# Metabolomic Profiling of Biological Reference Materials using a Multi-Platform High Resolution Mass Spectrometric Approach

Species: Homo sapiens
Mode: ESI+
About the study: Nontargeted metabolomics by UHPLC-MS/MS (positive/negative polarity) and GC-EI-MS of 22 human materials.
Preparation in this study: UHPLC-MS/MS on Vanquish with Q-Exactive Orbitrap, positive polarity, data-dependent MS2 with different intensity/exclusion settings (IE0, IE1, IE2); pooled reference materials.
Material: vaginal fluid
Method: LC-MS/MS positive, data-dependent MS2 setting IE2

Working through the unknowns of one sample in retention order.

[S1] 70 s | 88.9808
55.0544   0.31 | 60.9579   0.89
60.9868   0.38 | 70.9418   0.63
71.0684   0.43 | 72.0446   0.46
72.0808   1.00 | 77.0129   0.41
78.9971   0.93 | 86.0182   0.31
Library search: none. No confident formula. Losses from the precursor: CO to 60.9868.

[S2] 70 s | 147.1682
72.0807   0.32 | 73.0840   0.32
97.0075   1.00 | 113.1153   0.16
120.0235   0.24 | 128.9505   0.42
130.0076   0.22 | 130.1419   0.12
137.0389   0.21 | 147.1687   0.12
Ion formula C7H20N3+; adduct and structure open. What was isolated is the M+1 isotope of that ion.

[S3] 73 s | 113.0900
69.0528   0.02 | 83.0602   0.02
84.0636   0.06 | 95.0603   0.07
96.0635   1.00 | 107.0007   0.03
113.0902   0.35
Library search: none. No confident formula. Losses from the precursor: NH3 to 96.0635.

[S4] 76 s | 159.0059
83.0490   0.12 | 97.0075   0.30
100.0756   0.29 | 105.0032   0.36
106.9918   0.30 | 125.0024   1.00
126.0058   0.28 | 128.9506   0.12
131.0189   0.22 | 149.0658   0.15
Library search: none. No confident formula.

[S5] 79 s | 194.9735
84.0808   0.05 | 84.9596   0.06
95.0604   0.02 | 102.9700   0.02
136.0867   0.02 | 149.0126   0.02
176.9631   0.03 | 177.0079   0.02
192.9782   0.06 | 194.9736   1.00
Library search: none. No confident formula. Losses from the precursor: H2O to 176.9631.

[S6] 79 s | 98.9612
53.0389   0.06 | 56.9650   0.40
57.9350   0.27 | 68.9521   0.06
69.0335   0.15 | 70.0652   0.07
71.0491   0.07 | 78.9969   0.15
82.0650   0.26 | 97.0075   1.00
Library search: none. No confident formula.

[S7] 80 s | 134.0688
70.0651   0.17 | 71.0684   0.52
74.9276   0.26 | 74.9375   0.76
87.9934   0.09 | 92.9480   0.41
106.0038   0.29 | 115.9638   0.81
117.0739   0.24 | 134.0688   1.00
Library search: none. No confident formula. Fragments with one fitting formula: 70.0651 C4H8N+. Commonly read as 70.0651 (proline immonium), though other structures fit.

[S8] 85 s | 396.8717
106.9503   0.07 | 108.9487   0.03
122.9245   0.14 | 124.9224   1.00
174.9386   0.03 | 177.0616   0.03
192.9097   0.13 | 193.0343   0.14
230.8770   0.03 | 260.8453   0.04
Likely inorganic or metal-containing ion. (p = 0.65)

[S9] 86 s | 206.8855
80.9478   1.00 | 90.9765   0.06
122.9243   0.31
Likely inorganic or metal-containing ion. (p = 0.65)

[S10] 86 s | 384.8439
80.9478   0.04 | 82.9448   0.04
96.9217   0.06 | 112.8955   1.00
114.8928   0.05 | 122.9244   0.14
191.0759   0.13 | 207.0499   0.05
Likely inorganic or metal-containing ion. (p = 0.65)

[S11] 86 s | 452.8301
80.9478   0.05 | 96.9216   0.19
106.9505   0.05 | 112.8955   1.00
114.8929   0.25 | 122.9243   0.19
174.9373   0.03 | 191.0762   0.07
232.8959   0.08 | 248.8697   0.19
Likely inorganic or metal-containing ion. (p = 0.80)

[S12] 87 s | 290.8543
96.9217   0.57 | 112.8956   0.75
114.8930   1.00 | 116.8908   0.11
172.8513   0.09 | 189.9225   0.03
Likely inorganic or metal-containing ion. (p = 0.65)

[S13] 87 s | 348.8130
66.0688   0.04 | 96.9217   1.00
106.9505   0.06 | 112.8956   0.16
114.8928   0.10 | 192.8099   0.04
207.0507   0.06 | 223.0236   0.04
Likely inorganic or metal-containing ion. (p = 0.80)

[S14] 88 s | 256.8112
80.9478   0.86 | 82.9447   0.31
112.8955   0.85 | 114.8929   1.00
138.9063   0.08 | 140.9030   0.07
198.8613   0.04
Likely inorganic or metal-containing ion. (p = 0.80)

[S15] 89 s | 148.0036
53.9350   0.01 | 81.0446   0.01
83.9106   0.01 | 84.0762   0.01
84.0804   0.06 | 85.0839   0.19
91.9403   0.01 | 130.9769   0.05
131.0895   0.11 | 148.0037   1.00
Ion formula C2H7NNaO3S+; adduct and structure open. A better scan would help confirm this.

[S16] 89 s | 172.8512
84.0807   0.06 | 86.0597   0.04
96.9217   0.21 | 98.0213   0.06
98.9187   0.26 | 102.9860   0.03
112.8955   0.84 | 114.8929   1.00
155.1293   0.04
Likely inorganic or metal-containing ion. (p = 0.80)

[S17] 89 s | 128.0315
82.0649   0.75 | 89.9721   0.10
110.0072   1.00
Ion formula C3H7NNaO3+; adduct and structure open. This ion alone may not settle the call.

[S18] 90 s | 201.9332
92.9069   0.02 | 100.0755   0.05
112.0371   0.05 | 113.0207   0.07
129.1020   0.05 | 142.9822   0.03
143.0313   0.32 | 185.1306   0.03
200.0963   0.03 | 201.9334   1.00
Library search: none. No confident formula.

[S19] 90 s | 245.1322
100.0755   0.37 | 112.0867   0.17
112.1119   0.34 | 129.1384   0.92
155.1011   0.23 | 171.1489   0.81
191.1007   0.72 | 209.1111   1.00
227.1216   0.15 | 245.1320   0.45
Best ion formula, uncertain: C10H18N3O4+. What was isolated is the M+1 isotope of that ion.

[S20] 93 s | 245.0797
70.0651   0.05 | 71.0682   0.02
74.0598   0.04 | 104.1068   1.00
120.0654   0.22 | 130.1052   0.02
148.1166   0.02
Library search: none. Ranked ion formulas (unconfirmed): C6H17N2O6S+ (score 0.16, explains 64%). Fragments with one fitting formula: 120.0654 C4H10NO3+, 104.1068 C5H14NO+, 70.0651 C4H8N+. Commonly read as 104.1068 (choline), though other structures fit.

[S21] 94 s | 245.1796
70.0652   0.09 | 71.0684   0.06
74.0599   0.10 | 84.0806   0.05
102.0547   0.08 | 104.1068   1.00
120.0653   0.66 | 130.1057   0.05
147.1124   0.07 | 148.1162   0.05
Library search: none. No confident formula. Fragments with one fitting formula: 70.0652 C4H8N+.

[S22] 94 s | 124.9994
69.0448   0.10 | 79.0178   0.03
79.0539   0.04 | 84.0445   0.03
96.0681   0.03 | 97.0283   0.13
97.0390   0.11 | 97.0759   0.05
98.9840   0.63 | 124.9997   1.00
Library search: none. No confident formula.

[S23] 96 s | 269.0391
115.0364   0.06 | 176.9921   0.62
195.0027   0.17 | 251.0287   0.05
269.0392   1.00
Tentatively glycero-3-phospho-(1'-glycerol), O=P(O)(OCC(O)CO)OCC(O)CO (C6H15O8P, [M+Na]+). (p = 0.51).
Structure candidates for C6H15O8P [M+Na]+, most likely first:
glycero-3-phospho-(1'-glycerol), O=P(O)(OCC(O)CO)OCC(O)CO: 0.51
bis(1,3-dihydroxypropan-2-yl) hydrogen phosphate, O=P(O)(OC(CO)CO)OC(CO)CO: 0.07
O=P(O)(OCC(O)CO)OC(CO)CO: 0.04
not listed: 0.38
Peak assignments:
115.0364 = C3H8NaO3+
176.9921 = C3H7NaO5P+ loss of C3H8O3
195.0027 = C3H9NaO6P+ loss of C3H6O2
251.0287 = C6H13NaO7P+ loss of H2O
269.0392 = C6H15NaO8P+ precursor

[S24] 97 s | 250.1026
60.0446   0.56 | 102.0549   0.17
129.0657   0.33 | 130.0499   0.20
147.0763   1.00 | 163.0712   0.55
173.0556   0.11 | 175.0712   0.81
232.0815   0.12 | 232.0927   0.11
[M+H]+ of C8H15N3O6; a weak lead is Ser-Ser-Gly, NC(CO)C(=O)NC(CO)C(=O)NCC(=O)O or something close to it. Likely class: Polypeptides. (p = 0.67).
Structure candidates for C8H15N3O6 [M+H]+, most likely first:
Ser-Ser-Gly, NC(CO)C(=O)NC(CO)C(=O)NCC(=O)O: 0.67
not listed: 0.33
Peak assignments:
60.0446 = C2H6NO+
102.0549 = C4H8NO2+
129.0657 = C5H9N2O2+
130.0499 = C5H8NO3+
147.0763 = C5H11N2O3+
163.0712 = C5H11N2O4+ loss of C3H5NO2
173.0556 = C6H9N2O4+ loss of C2H7NO2
175.0712 = C6H11N2O4+ loss of C2H5NO2
232.0927 = C8H14N3O5+ loss of H2O

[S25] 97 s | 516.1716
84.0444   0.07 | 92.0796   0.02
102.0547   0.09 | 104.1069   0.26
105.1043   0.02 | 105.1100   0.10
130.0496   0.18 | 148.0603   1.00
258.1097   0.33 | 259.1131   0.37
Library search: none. No confident formula. Fragments with one fitting formula: 148.0603 C5H10NO4+, 130.0496 C5H8NO3+, 104.1069 C5H14NO+, 102.0547 C4H8NO2+, 84.0444 C4H6NO+. Commonly read as 104.1069 (choline), though other structures fit.

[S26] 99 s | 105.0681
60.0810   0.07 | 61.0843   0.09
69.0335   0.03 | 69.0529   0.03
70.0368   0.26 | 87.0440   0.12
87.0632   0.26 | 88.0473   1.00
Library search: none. No confident formula.

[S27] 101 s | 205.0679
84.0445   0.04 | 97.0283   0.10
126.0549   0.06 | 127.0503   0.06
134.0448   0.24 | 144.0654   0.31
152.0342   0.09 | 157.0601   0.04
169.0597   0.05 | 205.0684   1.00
Ion formula C6H14NaO6+; adduct and structure open. This ion alone may not settle the call.

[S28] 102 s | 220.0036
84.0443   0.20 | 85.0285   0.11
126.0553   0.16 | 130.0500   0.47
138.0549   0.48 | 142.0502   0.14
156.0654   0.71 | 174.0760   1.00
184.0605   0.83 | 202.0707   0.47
Best ion formula, uncertain: C5H11KNO4S+. This ion alone may not settle the call. Some main peaks are unassigned, so the spectrum may be mixed.

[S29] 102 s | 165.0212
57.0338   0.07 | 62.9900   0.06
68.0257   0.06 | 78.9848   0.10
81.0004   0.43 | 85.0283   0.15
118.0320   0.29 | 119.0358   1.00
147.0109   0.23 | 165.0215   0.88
Best ion formula, uncertain: C5H9O4S+.

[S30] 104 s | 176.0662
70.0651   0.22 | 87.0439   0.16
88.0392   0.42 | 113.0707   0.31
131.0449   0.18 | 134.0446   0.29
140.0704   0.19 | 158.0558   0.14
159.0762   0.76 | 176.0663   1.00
Tentatively Guanidinosuccinate, N=C(N)NC(CC(=O)O)C(=O)O (C5H9N3O4, [M+H]+). Likely class: Carboxylic acids and derivatives. (p = 0.67).
Structure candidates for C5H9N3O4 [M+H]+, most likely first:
Guanidinosuccinate, N=C(N)NC(CC(=O)O)C(=O)O: 0.67
not listed: 0.33
Peak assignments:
70.0651 = C4H8N+
87.0439 = C4H7O2+ loss of CH3N3O2
88.0392 = C3H6NO2+ loss of C2H4N2O2
131.0449 = C4H7N2O3+ loss of CH3NO
134.0446 = C4H8NO4+ loss of CH2N2
158.0558 = C5H8N3O3+ loss of H2O
176.0663 = C5H10N3O4+ precursor
